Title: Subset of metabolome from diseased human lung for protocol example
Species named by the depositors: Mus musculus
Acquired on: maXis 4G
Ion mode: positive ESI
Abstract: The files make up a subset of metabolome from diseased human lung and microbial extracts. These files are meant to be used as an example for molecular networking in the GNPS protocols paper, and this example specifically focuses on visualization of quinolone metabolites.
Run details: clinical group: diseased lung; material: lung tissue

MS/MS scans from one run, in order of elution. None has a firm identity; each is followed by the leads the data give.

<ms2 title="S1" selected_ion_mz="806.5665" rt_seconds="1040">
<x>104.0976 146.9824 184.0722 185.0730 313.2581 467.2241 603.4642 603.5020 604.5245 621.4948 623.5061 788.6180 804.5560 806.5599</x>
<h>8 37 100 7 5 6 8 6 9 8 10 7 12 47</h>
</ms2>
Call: C46H81NO8P+; most likely C46H80NO8P as [M+H]+. No structure assigned. Likely class: Glycerophospholipids.
Fragment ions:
603.5020 C38H67O5+
146.9824 C4H4O4P+

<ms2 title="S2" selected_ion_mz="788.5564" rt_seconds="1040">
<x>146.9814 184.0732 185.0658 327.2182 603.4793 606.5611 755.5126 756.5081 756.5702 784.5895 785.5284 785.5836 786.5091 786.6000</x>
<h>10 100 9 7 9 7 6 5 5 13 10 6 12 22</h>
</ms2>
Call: Ion formula probably C46H79NO7P+. This ion alone may not settle the call.

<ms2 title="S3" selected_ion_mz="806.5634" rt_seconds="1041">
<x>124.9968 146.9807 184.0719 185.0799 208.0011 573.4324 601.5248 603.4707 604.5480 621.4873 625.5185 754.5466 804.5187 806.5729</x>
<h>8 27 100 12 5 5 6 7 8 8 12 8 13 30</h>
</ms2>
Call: C46H81NO8P+; most likely C46H80NO8P as [M+H]+. No structure assigned. Likely class: Glycerophospholipids. This scan alone may not settle the call.
Fragment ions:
806.5729 C46H81NO8P+ precursor
603.4707 C34H68O6P+
185.0799 C9H13O4+

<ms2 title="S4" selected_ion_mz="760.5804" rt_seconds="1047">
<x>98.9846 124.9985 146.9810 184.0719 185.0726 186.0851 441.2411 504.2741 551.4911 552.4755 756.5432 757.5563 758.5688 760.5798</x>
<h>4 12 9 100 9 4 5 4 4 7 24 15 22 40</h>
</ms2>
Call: C42H83NO8P+; most likely C42H82NO8P as [M+H]+. No structure assigned. Likely class: Glycerophospholipids.
Fragment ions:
760.5798 C42H83NO8P+ precursor
552.4755 C30H67NO5P+
124.9985 C2H6O4P+

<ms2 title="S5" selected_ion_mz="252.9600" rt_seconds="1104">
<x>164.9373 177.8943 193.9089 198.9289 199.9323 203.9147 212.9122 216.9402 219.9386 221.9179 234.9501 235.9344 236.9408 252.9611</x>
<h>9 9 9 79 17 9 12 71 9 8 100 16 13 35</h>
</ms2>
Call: Reads as inorganic or metal-containing ion. This scan alone may not settle the call.

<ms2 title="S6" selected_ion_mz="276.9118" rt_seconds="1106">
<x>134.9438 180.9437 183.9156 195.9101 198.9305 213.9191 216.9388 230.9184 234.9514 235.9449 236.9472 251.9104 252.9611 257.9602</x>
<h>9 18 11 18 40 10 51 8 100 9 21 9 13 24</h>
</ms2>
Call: Reads as inorganic or metal-containing ion.

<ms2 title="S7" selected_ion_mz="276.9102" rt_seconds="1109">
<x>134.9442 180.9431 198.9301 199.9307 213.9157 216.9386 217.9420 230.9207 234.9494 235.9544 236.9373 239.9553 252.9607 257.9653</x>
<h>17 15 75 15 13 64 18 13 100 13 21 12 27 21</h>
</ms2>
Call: Reads as inorganic or metal-containing ion. This scan alone may not settle the call.

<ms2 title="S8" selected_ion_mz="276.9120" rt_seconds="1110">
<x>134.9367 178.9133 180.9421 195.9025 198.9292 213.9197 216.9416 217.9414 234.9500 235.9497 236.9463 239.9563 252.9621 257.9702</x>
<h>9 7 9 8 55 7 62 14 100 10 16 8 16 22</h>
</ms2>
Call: Reads as inorganic or metal-containing ion.
